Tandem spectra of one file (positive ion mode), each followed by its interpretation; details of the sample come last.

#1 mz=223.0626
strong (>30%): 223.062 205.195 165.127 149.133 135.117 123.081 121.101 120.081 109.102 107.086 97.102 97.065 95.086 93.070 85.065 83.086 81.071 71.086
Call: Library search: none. No confident formula. Small ions: 120.081 C8H10N+, 107.086 C8H11+, 97.102 C7H13+, 97.065 C6H9O+, 95.086 C7H11+, 93.070 C7H9+, 85.065 C5H9O+, 83.086 C6H11+, 81.071 C6H9+, 71.086 C5H11+. Commonly read as 120.081 (phenylalanine immonium), though other structures fit. Observed at 13.2 min.

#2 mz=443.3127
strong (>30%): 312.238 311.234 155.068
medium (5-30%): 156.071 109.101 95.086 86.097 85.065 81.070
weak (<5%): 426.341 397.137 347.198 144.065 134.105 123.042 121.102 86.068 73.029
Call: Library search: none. No confident formula. Small ions: 109.101 C8H13+, 95.086 C7H11+, 86.097 C5H12N+, 85.065 C5H9O+, 81.070 C6H9+. Observed at 13.2 min.

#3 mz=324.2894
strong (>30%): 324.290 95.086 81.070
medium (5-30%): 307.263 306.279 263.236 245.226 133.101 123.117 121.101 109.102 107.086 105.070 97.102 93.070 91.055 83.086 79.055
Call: C20H38NO2+; most likely C20H37NO2 as [M+H]+. No structure assigned. Observed at 13.2 min.
Peak assignments: 79.055 = C6H7+; 81.070 = C6H9+; 83.086 = C6H11+; 91.055 = C7H7+; 93.070 = C7H9+; 95.086 = C7H11+; 97.102 = C7H13+; 105.070 = C8H9+; 107.086 = C8H11+; 109.102 = C8H13+; 121.101 = C9H13+; 123.117 = C9H15+; 133.101 = C10H13+; 245.226 = C18H29+ (C2H9NO2 lost); 306.279 = C20H36NO+ (H2O lost); 307.263 = C20H35O2+ (NH3 lost); 324.290 = precursor

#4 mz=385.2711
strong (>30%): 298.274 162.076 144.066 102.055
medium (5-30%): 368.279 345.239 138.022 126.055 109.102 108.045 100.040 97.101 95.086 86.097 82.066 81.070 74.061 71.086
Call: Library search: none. No confident formula. Small ions: 144.066 C6H10NO3+, 126.055 C6H8NO2+, 109.102 C8H13+, 108.045 C6H6NO+, 102.055 C4H8NO2+, 100.040 C4H6NO2+, 97.101 C7H13+, 95.086 C7H11+, 86.097 C5H12N+, 82.066 C5H8N+, 81.070 C6H9+, 74.061 C3H8NO+, 71.086 C5H11+. Observed at 13.3 min.

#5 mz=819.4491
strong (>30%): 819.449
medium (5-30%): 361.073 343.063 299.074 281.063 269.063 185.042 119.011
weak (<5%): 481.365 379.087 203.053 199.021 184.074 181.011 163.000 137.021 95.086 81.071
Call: C42H68NaO14+; most likely C42H68O14 as [M+Na]+. No structure assigned. Observed at 13.3 min.
Peak assignments: 81.071 = C6H9+; 95.086 = C7H11+; 119.011 = C5H4NaO2+; 137.021 = C5H6NaO3+; 163.000 = C6H4NaO4+; 181.011 = C6H6NaO5+; 185.042 = C6H10NaO5+; 199.021 = C6H8NaO6+; 203.053 = C6H12NaO6+; 269.063 = C10H14NaO7+; 281.063 = C11H14NaO7+; 299.074 = C11H16NaO8+; 343.063 = C12H16NaO10+; 379.087 = C12H20NaO12+; 481.365 = C30H50NaO3+; 819.449 = precursor
Candidates for C42H68O14 [M+Na]+, with the chance of each: Soyasaponin III, CC1(C)CC(O)C2(C)CCC3(C)C(=CCC4C5(C)CCC(OC6OC(C(=O)O)C(O)C(O)C6OC6OC(CO)C(O)C(O)C6O)C(C)(CO)C5CCC43C)C2C1: 0.47; CC1(C)CCC2(CO)C(O)CC3(C)C(=CCC4C5(C)CCC(OC6OC(C(=O)O)C(O)C(O)C6OC6OC(CO)C(O)C(O)C6O)C(C)(C)C5CCC43C)C2C1: 0.05; CC1(C)CCC2(C(=O)O)CCC3(C)C(CCC4C5(C)CCCC(C)(OC6OC(C(=O)O)C(O)C(O)C6OC6OC(CO)C(O)C(O)C6O)C5CCC43C)C2(C)C1: 0.04; something else: 0.44

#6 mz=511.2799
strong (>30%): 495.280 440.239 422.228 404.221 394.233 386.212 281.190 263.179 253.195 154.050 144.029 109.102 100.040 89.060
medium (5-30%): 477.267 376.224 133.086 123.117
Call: C29H39N2O6+; most likely C29H38N2O6 as [M+H]+. No structure assigned. A better scan would help confirm this. Observed at 13.3 min.
Peak assignments: 100.040 = C4H6NO2+; 109.102 = C8H13+; 123.117 = C9H15+; 144.029 = C5H6NO4+; 154.050 = C7H8NO3+; 253.195 = C19H25+; 263.179 = C20H23+; 281.190 = C20H25O+; 386.212 = C26H28NO2+; 404.221 = C23H32O6+•

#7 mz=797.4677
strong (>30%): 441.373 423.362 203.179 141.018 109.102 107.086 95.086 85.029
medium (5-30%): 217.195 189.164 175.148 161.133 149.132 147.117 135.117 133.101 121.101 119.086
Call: [M+H]+ of C42H68O14; a weak lead is Soyasaponin III, CC1(C)CC(O)C2(C)CCC3(C)C(=CCC4C5(C)CCC(OC6OC(C(=O)O)C(O)C(O)C6OC6OC(CO)C(O)C(O)C6O)C(C)(CO)C5CCC43C)C2C1 or something close to it. Observed at 13.4 min.
Peak assignments: 85.029 = C4H5O2+; 95.086 = C7H11+; 107.086 = C8H11+; 109.102 = C8H13+; 119.086 = C9H11+; 121.101 = C9H13+; 133.101 = C10H13+; 135.117 = C10H15+; 141.018 = C6H5O4+; 147.117 = C11H15+; 149.132 = C11H17+; 161.133 = C12H17+; 175.148 = C13H19+; 189.164 = C14H21+; 203.179 = C15H23+; 217.195 = C16H25+; 423.362 = C30H47O+; 441.373 = C30H49O2+
Candidates for C42H68O14 [M+H]+, with the chance of each: Soyasaponin III, CC1(C)CC(O)C2(C)CCC3(C)C(=CCC4C5(C)CCC(OC6OC(C(=O)O)C(O)C(O)C6OC6OC(CO)C(O)C(O)C6O)C(C)(CO)C5CCC43C)C2C1: 0.29; something else: 0.71

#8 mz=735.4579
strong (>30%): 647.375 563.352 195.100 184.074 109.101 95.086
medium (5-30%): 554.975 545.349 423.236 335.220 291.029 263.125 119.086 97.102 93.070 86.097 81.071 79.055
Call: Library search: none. No confident formula. Small ions: 119.086 C9H11+, 109.101 C8H13+, 97.102 C7H13+, 95.086 C7H11+, 93.070 C7H9+, 86.097 C5H12N+, 81.071 C6H9+, 79.055 C6H7+. Observed at 13.4 min.

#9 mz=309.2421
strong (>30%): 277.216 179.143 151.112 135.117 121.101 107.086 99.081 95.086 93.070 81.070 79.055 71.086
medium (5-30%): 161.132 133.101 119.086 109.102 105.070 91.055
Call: A weak lead: FA 18:3;O methyl ester, C19H32O3, [M+H]+. Observed at 13.4 min.
Peak assignments: 71.086 = C5H11+; 79.055 = C6H7+; 81.070 = C6H9+; 91.055 = C7H7+; 93.070 = C7H9+; 95.086 = C7H11+; 99.081 = C6H11O+; 105.070 = C8H9+; 107.086 = C8H11+; 109.102 = C8H13+; 119.086 = C9H11+; 121.101 = C9H13+; 133.101 = C10H13+; 135.117 = C10H15+; 151.112 = C10H15O+; 161.132 = C12H17+; 179.143 = C12H19O+; 277.216 = C18H29O2+ (CH4O lost)

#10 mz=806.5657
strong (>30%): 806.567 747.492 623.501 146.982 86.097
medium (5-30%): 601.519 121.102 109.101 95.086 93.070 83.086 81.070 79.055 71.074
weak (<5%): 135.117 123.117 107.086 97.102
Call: C44H82NNaO8P+; most likely C44H82NO8P as [M+Na]+. No structure assigned. Observed at 13.5 min.
Peak assignments: 79.055 = C6H7+; 81.070 = C6H9+; 83.086 = C6H11+; 86.097 = C5H12N+; 93.070 = C7H9+; 95.086 = C7H11+; 97.102 = C7H13+; 107.086 = C8H11+; 109.101 = C8H13+; 121.102 = C9H13+; 135.117 = C10H15+; 146.982 = C2H5NaO4P+; 806.567 = precursor

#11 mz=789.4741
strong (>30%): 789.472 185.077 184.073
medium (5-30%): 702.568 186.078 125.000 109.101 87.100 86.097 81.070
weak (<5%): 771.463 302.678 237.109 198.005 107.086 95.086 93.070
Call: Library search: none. No confident formula. Small ions: 109.101 C8H13+, 86.097 C5H12N+, 81.070 C6H9+. Observed at 13.5 min.

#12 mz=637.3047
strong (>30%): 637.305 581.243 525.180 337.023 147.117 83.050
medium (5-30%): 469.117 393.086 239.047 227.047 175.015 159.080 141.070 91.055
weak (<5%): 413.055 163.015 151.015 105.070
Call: Best ion formula, uncertain: C33H51O8P2+. Observed at 13.6 min.
Peak assignments: 83.050 = C5H7O+; 91.055 = C7H7+; 141.070 = C11H9+; 147.117 = C11H15+; 151.015 = C4H8O4P+; 159.080 = C11H11O+; 163.015 = C5H8O4P+; 175.015 = C6H8O4P+; 227.047 = C10H12O4P+; 239.047 = C11H12O4P+; 337.023 = C11H15O8P2+; 393.086 = C15H23O8P2+; 469.117 = C21H27O8P2+; 525.180 = C25H35O8P2+; 581.243 = C29H43O8P2+ (C4H8 lost); 637.305 = precursor
Candidates for C33H50O8P2 [M+H]+, with the chance of each: CC(C)(C)c1ccc(OP2(=O)OCC3(CO2)COP(=O)(Oc2ccc(C(C)(C)C)cc2C(C)(C)C)OC3)c(C(C)(C)C)c1: 0.49; something else: 0.51

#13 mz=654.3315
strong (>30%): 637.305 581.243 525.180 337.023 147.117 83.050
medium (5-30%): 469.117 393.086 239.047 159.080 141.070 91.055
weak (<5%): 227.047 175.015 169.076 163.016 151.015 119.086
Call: Tentatively CC(C)(C)c1ccc(OP2(=O)OCC3(CO2)COP(=O)(Oc2ccc(C(C)(C)C)cc2C(C)(C)C)OC3)c(C(C)(C)C)c1 (C33H50O8P2, [M+NH4]+). Observed at 13.6 min.
Peak assignments: 83.050 = C5H7O+; 91.055 = C7H7+; 141.070 = C11H9+; 147.117 = C11H15+; 151.015 = C4H8O4P+; 159.080 = C11H11O+; 175.015 = C6H8O4P+; 227.047 = C10H12O4P+; 239.047 = C11H12O4P+; 337.023 = C11H15O8P2+; 393.086 = C15H23O8P2+; 469.117 = C21H27O8P2+; 525.180 = C25H35O8P2+; 581.243 = C29H43O8P2+ (C4H11N lost); 637.305 = C33H51O8P2+ (NH3 lost)
Candidates for C33H50O8P2 [M+NH4]+, with the chance of each: CC(C)(C)c1ccc(OP2(=O)OCC3(CO2)COP(=O)(Oc2ccc(C(C)(C)C)cc2C(C)(C)C)OC3)c(C(C)(C)C)c1: 0.65; something else: 0.35

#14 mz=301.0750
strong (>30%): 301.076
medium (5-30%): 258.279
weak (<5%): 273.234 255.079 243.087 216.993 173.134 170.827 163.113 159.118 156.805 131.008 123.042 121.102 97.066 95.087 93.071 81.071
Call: Best ion formula, uncertain: C14H13N4O2S+. A better scan would help confirm this. Observed at 13.6 min.

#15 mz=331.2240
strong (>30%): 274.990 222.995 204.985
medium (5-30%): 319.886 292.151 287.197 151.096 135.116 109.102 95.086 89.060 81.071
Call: Best ion formula, uncertain: C19H32NaO3+. This ion alone may not settle the call. Much of the strong signal is not assigned to this ion. Observed at 13.6 min.

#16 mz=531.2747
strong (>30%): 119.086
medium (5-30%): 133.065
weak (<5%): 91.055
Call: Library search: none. Formula candidates: C33H39O6+ 0.43. Small ions: 119.086 C9H11+. Observed at 13.6 min.

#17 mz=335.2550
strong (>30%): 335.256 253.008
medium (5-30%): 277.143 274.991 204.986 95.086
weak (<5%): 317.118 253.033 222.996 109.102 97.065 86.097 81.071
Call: Best ion formula, uncertain: C19H36NaO3+. This ion alone may not settle the call. Observed at 13.6 min.

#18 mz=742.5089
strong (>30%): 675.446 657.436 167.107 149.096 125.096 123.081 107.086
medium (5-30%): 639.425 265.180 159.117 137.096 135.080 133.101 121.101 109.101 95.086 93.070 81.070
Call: Tentatively Nigericin, COC1CC(CC2CCC(C)C(C(C)C(=O)O)O2)OC2(OC(C)(C3CCC(C)(C4OC(C5OC(O)(CO)C(C)CC5C)CC4C)O3)CC2C)C1C (C40H68O11, [M+NH4]+). Observed at 13.7 min.
Peak assignments: 81.070 = C6H9+; 93.070 = C7H9+; 95.086 = C7H11+; 107.086 = C8H11+; 109.101 = C8H13+; 121.101 = C9H13+; 123.081 = C8H11O+; 125.096 = C8H13O+; 133.101 = C10H13+; 135.080 = C9H11O+; 137.096 = C9H13O+; 149.096 = C10H13O+; 159.117 = C12H15+; 167.107 = C10H15O2+; 265.180 = C16H25O3+; 639.425 = C39H59O7+; 657.436 = C39H61O8+ (CH11NO3 lost); 675.446 = C39H63O9+ (CH9NO2 lost)
Candidates for C40H68O11 [M+NH4]+, with the chance of each: Nigericin, COC1CC(CC2CCC(C)C(C(C)C(=O)O)O2)OC2(OC(C)(C3CCC(C)(C4OC(C5OC(O)(CO)C(C)CC5C)CC4C)O3)CC2C)C1C: 0.52; Abierixin, COC1CC(CC(O)CCC(C)C=C(C)C(=O)O)OC2(OC(C)(C3CCC(C)(C4OC(C5OC(O)(CO)C(C)CC5C)CC4C)O3)CC2C)C1C: 0.12; CC1CC(C)C(O)(CO)OC1C1CC(C)C(C2(C)CCC(C3(C)CC(C)C4(OC(CC5CCC(C)C(C(C)C(=O)O)O5)CC(CO)C4C)O3)O2)O1: 0.04; something else: 0.32

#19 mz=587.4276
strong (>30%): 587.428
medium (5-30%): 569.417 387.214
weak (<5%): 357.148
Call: Best ion formula, uncertain: C34H60NaO6+. Observed at 13.7 min.
Peak assignments: 387.214 = C21H32NaO5+; 569.417 = C34H58NaO5+ (H2O lost); 587.428 = precursor

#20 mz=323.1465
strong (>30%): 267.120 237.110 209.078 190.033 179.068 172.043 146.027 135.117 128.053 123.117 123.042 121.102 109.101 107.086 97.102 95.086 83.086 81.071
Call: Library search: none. No confident formula. Small ions: 135.117 C10H15+, 123.117 C9H15+, 121.102 C9H13+, 109.101 C8H13+, 107.086 C8H11+, 97.102 C7H13+, 95.086 C7H11+, 83.086 C6H11+, 81.071 C6H9+. Observed at 13.8 min.

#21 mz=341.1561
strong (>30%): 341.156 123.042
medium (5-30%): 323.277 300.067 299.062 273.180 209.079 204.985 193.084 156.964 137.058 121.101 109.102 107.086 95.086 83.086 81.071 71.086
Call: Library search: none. No confident formula. Small ions: 121.101 C9H13+, 109.102 C8H13+, 107.086 C8H11+, 95.086 C7H11+, 83.086 C6H11+, 71.086 C5H11+. Observed at 13.8 min.

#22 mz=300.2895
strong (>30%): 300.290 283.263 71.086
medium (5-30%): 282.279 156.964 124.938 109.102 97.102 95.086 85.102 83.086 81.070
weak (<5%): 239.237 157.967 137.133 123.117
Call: [M+H]+ of C18H37NO2; probably Palmitoylethanolamide, CCCCCCCCCCCCCCCC(=O)NCCO or a near isomer. Likely class: Organonitrogen compounds. Observed at 13.8 min.
Peak assignments: 71.086 = C5H11+; 81.070 = C6H9+; 83.086 = C6H11+; 85.102 = C6H13+; 95.086 = C7H11+; 97.102 = C7H13+; 109.102 = C8H13+; 123.117 = C9H15+; 239.237 = C16H31O+ (C2H7NO lost); 282.279 = C18H36NO+ (H2O lost); 283.263 = C18H35O2+ (NH3 lost); 300.290 = precursor
Candidates for C18H37NO2 [M+H]+, with the chance of each: Palmitoylethanolamide, CCCCCCCCCCCCCCCC(=O)NCCO: 0.74; 2-aminoethyl hexadecanoate, CCCCCCCCCCCCCCCC(=O)OCCN: 0.04; something else: 0.22

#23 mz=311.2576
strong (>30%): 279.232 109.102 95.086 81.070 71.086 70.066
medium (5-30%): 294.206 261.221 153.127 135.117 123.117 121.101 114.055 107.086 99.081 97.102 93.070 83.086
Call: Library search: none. No confident formula. Losses from the precursor: CH4O to 279.232. Small ions: 153.127 C10H17O+, 135.117 C10H15+, 123.117 C9H15+, 121.101 C9H13+, 109.102 C8H13+, 107.086 C8H11+, 99.081 C6H11O+, 97.102 C7H13+, 95.086 C7H11+, 93.070 C7H9+, 83.086 C6H11+, 81.070 C6H9+, 71.086 C5H11+, 70.066 C4H8N+. Commonly read as 70.066 (proline immonium), though other structures fit. Observed at 13.8 min.

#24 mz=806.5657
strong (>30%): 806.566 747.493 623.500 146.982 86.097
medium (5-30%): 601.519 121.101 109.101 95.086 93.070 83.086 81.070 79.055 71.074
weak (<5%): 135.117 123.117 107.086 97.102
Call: C44H82NNaO8P+; most likely C44H82NO8P as [M+Na]+. No structure assigned. Observed at 13.9 min.
Peak assignments: 79.055 = C6H7+; 81.070 = C6H9+; 83.086 = C6H11+; 86.097 = C5H12N+; 93.070 = C7H9+; 95.086 = C7H11+; 97.102 = C7H13+; 107.086 = C8H11+; 109.101 = C8H13+; 121.101 = C9H13+; 146.982 = C2H5NaO4P+; 747.493 = C41H73NaO8P+ (C3H9N lost); 806.566 = precursor

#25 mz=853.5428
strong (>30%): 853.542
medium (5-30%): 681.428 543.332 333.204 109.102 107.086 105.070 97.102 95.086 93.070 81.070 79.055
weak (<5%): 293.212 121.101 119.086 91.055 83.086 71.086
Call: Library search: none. No confident formula. Small ions: 121.101 C9H13+, 119.086 C9H11+, 109.102 C8H13+, 107.086 C8H11+, 105.070 C8H9+, 97.102 C7H13+, 95.086 C7H11+, 93.070 C7H9+, 91.055 C7H7+, 83.086 C6H11+, 81.070 C6H9+, 79.055 C6H7+. Commonly read as 91.055 (benzyl or tropylium), though other structures fit. Observed at 13.9 min.

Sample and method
Source: Streptomyces clavuligerus
MS platform: Q Exactive
Extract: methanol
Genotype: nocE overexpression
Data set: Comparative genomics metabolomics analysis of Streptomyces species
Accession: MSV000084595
